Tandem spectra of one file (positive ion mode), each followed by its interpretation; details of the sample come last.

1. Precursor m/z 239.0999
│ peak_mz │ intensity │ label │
│ 85.0514 │ 1 │  │
│ 119.0191 │ 2 │  │
│ 127.0727 │ 2 │  │
│ 135.0665 │ 2 │  │
│ 139.0726 │ 9 │  │
│ 177.0883 │ 4 │  │
│ 178.9653 │ 5 │  │
│ 179.0222 │ 7 │  │
│ 180.0630 │ 57 │ C7H11NNaO3+ │
│ 195.0988 │ 16 │  │
│ 209.0898 │ 2 │  │
│ 221.1130 │ 1 │  │
│ 239.1010 │ 100 │ precursor │
-> Best ion formula, uncertain: C9H16N2NaO4+. Confidence 0.64. Eluted at 88 s.

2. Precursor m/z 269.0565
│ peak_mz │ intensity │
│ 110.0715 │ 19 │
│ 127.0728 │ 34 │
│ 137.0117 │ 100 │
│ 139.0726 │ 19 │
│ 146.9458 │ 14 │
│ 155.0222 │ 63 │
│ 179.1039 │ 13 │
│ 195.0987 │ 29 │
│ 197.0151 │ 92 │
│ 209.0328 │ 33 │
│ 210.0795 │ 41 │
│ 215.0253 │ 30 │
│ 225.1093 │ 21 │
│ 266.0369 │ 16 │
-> Losses from the precursor: 3 H2O to 215.0253. Low-mass fragments fit 110.0715 C5H8N3+. Commonly read as 110.0715 (histidine immonium), though other structures fit. Formula: undetermined. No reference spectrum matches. Eluted at 88 s.

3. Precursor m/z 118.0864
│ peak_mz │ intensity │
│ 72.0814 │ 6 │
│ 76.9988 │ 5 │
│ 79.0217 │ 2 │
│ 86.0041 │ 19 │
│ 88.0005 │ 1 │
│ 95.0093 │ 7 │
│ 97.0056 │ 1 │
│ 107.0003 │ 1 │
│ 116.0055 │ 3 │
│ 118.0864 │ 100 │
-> Best ion formula, uncertain: C5H12NO2+. Possibly formed in the source. Eluted at 94 s.

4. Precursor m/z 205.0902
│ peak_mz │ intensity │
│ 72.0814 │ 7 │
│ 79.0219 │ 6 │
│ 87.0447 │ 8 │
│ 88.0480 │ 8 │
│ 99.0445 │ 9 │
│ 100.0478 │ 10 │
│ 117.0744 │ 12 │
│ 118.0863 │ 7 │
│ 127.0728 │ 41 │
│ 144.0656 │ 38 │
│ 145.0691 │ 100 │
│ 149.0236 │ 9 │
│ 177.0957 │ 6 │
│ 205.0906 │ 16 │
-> Ion formula C8H14NO5+; adduct and structure open. What was isolated is the M+1 isotope of that ion. Eluted at 95 s.

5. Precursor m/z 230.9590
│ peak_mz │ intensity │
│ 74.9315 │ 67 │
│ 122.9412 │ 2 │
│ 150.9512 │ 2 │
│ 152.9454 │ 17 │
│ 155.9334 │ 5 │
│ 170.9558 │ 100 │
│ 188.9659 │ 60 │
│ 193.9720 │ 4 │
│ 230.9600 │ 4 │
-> Reads as inorganic or metal-containing ion. Confidence 0.80. Eluted at 96 s.

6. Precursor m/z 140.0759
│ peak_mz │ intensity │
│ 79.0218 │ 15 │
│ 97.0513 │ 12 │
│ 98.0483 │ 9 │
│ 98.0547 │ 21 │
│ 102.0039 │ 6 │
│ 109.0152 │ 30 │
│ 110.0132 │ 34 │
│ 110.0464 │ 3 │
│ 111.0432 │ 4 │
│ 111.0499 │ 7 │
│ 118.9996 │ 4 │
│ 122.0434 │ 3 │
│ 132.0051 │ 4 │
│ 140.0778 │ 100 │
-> Formula: undetermined. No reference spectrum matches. Eluted at 97 s.

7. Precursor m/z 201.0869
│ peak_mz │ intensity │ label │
│ 70.0658 │ 44 │ C4H8N+ │
│ 79.0218 │ 27 │  │
│ 86.0606 │ 100 │ C4H8NO+ │
│ 94.0656 │ 48 │ C6H8N+ │
│ 96.0449 │ 53 │ C5H6NO+ │
│ 102.0556 │ 27 │ C4H8NO2+ │
│ 104.1074 │ 31 │  │
│ 114.0552 │ 88 │ C5H8NO2+ │
│ 142.0499 │ 51 │ C6H8NO3+ │
│ 151.0725 │ 58 │ C4H11N2O4+ │
│ 155.0813 │ 27 │ C7H11N2O2+ │
│ 169.0838 │ 26 │  │
│ 183.0987 │ 40 │  │
│ 201.0867 │ 51 │ precursor │
-> C8H13N2O4+; most likely C8H12N2O4 as [M+H]+. No structure assigned. Confidence 0.82. Eluted at 102 s.
Candidates for C8H12N2O4 [M+H]+, with the chance of each: Dihydroclavaminic acid, NCCC1OC2CC(=O)N2C1C(=O)O (8%); NC(CC1CN2C(=O)CC2O1)C(=O)O (5%); other (87%)

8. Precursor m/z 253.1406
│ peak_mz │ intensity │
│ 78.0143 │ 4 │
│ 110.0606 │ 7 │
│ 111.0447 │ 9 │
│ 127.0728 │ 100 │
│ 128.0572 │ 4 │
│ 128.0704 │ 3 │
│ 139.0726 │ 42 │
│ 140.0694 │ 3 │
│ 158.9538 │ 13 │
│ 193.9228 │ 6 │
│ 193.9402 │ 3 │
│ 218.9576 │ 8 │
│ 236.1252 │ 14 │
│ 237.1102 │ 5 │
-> The ion at 127.0728 would be the monomer if this is a proton-bound dimer. Formula: undetermined. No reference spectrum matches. Eluted at 109 s.

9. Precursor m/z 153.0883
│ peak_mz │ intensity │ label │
│ 72.9377 │ 2 │  │
│ 74.9315 │ 5 │  │
│ 79.0218 │ 18 │  │
│ 85.0514 │ 16 │  │
│ 86.0718 │ 2 │ C3H8N3+ │
│ 93.0372 │ 2 │  │
│ 94.0405 │ 2 │ C4H4N3+ │
│ 109.0110 │ 2 │  │
│ 110.0465 │ 4 │  │
│ 111.0668 │ 18 │ C4H7N4+ │
│ 115.9813 │ 2 │  │
│ 123.0086 │ 2 │  │
│ 150.9511 │ 5 │  │
│ 153.0883 │ 100 │ precursor │
-> Best ion formula, uncertain: C5H9N6+. Confidence 0.53. Eluted at 110 s.

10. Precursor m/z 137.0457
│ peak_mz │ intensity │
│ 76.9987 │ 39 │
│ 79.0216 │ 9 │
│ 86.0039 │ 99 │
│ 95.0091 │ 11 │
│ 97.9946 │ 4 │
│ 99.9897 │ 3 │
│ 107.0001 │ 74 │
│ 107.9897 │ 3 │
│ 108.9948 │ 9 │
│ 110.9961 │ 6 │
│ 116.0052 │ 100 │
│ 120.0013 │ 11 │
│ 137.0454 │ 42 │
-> C5H5N4O+; most likely C5H4N4O as [M+H]+. No structure assigned. Some main peaks are unassigned, so the spectrum may be mixed. Eluted at 111 s.

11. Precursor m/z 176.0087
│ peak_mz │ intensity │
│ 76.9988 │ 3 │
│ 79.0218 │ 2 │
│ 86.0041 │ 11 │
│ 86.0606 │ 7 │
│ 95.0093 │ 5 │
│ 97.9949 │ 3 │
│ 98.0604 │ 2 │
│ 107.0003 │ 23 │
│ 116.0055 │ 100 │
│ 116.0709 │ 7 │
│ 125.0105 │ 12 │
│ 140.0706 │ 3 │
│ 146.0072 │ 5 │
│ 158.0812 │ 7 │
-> Formula: undetermined. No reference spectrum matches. Eluted at 119 s.

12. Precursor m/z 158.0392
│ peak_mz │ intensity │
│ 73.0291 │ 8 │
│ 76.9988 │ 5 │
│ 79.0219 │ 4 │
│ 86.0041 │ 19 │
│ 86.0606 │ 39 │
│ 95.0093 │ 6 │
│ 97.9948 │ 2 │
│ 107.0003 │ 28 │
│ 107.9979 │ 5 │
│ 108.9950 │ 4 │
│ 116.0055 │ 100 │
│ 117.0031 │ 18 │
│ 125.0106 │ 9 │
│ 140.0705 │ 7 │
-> Formula: undetermined. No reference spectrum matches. Eluted at 127 s.

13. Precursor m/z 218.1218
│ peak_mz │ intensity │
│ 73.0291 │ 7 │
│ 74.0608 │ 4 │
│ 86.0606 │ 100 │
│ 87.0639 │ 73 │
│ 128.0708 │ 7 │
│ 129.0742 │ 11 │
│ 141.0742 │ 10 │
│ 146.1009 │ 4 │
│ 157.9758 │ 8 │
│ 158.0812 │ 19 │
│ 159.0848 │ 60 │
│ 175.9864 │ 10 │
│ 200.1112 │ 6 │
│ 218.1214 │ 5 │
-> Ion formula C9H17N2O4+; adduct and structure open. What was isolated is the M+1 isotope of that ion. Eluted at 129 s.

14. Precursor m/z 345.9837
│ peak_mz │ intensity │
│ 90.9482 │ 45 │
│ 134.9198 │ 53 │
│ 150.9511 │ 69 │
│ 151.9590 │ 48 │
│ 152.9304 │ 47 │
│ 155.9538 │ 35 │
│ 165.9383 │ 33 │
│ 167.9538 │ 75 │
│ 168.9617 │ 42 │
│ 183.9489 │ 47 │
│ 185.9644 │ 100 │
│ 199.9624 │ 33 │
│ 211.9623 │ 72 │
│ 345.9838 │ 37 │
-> Reads as inorganic or metal-containing ion. Confidence 0.65. Eluted at 131 s.

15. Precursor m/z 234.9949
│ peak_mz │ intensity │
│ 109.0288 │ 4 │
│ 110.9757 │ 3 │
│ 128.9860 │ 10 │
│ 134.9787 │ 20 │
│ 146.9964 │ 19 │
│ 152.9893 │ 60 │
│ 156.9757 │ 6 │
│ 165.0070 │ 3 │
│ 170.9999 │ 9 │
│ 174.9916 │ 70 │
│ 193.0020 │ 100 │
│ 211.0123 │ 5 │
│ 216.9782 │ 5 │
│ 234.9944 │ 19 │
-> Reads as calcium adduct ion (CaC6H11O5S+). Confidence 0.86. Eluted at 132 s.

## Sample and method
Source given for the study: Streptomyces
Acquired on: Q Exactive
Study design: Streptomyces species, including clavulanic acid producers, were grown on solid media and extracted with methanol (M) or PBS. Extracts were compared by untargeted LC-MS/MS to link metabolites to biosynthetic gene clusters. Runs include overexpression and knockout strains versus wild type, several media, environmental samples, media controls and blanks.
Sample: extract: methanol
Data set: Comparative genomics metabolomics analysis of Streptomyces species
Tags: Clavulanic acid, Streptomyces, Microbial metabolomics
